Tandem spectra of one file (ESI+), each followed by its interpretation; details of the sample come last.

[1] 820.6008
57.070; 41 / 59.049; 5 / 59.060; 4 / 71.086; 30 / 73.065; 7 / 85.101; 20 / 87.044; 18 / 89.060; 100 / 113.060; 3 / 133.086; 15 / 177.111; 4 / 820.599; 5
C40H86NO15+; most likely C40H82O15 as [M+NH4]+. No structure assigned. Confidence 0.86.
Possible structures for C40H82O15 [M+NH4]+ (probability): CCCCCCCCCCCCOCCOCCOCCOCCOCCOCCOCCOCCOCCOCCOCCOCCOCCOCCO (0.30); not listed (0.70)
Peaks: 820.599 = precursor; 177.111 = C8H17O4+; 133.086 = C6H13O3+; 89.060 = C4H9O2+; 87.044 = C4H7O2+; 85.101 = C6H13+; 73.065 = C4H9O+; 71.086 = C5H11+; 59.049 = C3H7O+; 57.070 = C4H9+

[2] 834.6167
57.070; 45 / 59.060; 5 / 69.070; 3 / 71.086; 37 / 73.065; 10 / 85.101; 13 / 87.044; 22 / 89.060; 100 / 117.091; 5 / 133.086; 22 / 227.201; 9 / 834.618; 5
C41H88NO15+; most likely C41H84O15 as [M+NH4]+. No structure assigned. Confidence 0.82.
Possible structures for C41H84O15 [M+NH4]+ (probability): CCCCCCCCCCCCCOCCOCCOCCOCCOCCOCCOCCOCCOCCOCCOCCOCCOCCOCCO (0.28); CC(C)CCCCCCCCCCOCCOCCOCCOCCOCCOCCOCCOCCOCCOCCOCCOCCOCCOCCO (0.06); not listed (0.66)
Peaks: 834.618 = precursor; 227.201 = C14H27O2+; 133.086 = C6H13O3+; 117.091 = C6H13O2+; 89.060 = C4H9O2+; 87.044 = C4H7O2+; 85.101 = C6H13+; 73.065 = C4H9O+; 71.086 = C5H11+; 57.070 = C4H9+

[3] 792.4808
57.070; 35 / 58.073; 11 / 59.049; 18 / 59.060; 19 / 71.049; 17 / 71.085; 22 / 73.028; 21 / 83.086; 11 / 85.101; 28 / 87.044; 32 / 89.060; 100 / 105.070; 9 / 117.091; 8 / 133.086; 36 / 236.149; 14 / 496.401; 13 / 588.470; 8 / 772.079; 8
Low-mass fragments fit 133.086 C6H13O3+, 117.091 C6H13O2+, 105.070 C8H9+, 89.060 C4H9O2+, 87.044 C4H7O2+, 85.101 C6H13+, 83.086 C6H11+, 73.028 C3H5O2+, 71.085 C5H11+, 71.049 C4H7O+, 59.060 C2H7N2+, 59.049 C3H7O+, 57.070 C4H9+.

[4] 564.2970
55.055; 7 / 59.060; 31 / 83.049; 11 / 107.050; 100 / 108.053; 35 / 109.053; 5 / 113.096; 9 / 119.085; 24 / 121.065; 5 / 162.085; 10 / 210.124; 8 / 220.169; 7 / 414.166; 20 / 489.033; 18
Low-mass fragments fit 121.065 C8H9O+, 119.085 C9H11+, 113.096 C7H13O+, 107.050 C7H7O+, 59.060 C2H7N2+, 55.055 C4H7+.

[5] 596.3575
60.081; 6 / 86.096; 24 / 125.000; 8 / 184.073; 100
Probably PC 20:1;O2, C28H54NO10P, as [M+H]+. Confidence 0.77.
Peaks: 184.073 = C5H15NO4P+; 125.000 = C2H6O4P+; 86.096 = C5H12N+; 60.081 = C3H10N+

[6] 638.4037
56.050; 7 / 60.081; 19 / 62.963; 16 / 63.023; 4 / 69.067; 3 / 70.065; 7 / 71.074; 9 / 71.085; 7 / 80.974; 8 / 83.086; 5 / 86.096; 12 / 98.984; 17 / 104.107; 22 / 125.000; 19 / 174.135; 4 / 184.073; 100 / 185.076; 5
A weak lead: PC 23:1;O2, C31H60NO10P, [M+H]+. Confidence 0.61.
Peaks: 184.073 = C5H15NO4P+; 125.000 = C2H6O4P+; 104.107 = C5H14NO+; 98.984 = H4O4P+; 86.096 = C5H12N+; 83.086 = C6H11+; 80.974 = H2O3P+; 71.085 = C5H11+; 70.065 = C4H8N+; 60.081 = C3H10N+; 56.050 = C3H6N+

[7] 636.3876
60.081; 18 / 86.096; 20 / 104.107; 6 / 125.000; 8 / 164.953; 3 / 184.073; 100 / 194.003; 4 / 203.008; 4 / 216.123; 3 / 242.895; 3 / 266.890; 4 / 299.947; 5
Best ion formula, uncertain: C31H59NO10P+.
Peaks: 184.073 = C5H15NO4P+; 125.000 = C2H6O4P+; 104.107 = C5H14NO+; 86.096 = C5H12N+; 60.081 = C3H10N+

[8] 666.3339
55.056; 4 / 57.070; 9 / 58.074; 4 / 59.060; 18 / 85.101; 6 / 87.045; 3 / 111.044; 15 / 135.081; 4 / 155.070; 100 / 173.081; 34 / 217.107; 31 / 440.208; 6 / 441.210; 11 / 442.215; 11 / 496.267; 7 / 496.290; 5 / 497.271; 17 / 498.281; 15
Low-mass fragments fit 155.070 C8H11O3+, 111.044 C6H7O2+, 85.101 C6H13+, 59.060 C2H7N2+, 57.070 C4H9+.

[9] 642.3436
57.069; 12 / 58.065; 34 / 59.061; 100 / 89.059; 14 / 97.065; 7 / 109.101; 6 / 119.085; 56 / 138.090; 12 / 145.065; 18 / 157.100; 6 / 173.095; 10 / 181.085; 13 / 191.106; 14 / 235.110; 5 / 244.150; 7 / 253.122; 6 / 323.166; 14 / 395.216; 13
Low-mass fragments fit 119.085 C9H11+, 109.101 C8H13+, 97.065 C6H9O+, 89.059 C4H9O2+, 59.061 C2H7N2+, 58.065 C3H8N+, 57.069 C4H9+.

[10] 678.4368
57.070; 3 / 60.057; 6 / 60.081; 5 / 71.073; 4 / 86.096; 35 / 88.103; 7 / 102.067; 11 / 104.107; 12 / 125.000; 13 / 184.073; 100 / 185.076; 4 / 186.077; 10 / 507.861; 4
Low-mass fragments fit 104.107 C5H14NO+, 86.096 C5H12N+, 60.081 C3H10N+.

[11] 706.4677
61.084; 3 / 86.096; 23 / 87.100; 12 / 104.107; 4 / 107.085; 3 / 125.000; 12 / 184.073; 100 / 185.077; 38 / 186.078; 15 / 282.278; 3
The ion is C36H69NO10P+. Confidence 0.98.
Peaks: 184.073 = C5H15NO4P+; 125.000 = C2H6O4P+; 104.107 = C5H14NO+; 86.096 = C5H12N+

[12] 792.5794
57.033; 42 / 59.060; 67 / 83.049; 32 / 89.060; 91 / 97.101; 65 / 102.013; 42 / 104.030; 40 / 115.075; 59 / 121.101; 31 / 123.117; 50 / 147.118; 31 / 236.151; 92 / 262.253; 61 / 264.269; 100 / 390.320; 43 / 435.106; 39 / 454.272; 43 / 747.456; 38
Low-mass fragments fit 123.117 C9H15+, 121.101 C9H13+, 115.075 C6H11O2+, 97.101 C7H13+, 89.060 C4H9O2+, 83.049 C5H7O+, 59.060 C2H7N2+, 57.033 C3H5O+.

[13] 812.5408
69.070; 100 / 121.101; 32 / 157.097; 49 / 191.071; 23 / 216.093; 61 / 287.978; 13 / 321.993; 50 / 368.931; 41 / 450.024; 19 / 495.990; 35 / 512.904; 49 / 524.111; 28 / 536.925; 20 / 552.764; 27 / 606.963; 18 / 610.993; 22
Low-mass fragments fit 121.101 C9H13+, 69.070 C5H9+.

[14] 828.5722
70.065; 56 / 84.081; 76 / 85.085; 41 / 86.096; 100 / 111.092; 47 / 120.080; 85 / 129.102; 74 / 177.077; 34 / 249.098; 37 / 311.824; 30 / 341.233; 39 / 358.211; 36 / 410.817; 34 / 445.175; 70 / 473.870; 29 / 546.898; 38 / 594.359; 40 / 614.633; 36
Low-mass fragments fit 129.102 C6H13N2O+, 120.080 C8H10N+, 111.092 C6H11N2+, 86.096 C5H12N+, 84.081 C5H10N+, 70.065 C4H8N+.

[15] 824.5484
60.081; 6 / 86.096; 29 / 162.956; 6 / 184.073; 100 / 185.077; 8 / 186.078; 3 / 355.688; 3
Best ion formula, uncertain: C45H79NO10P+.
Peaks: 184.073 = C5H15NO4P+; 86.096 = C5H12N+; 60.081 = C3H10N+
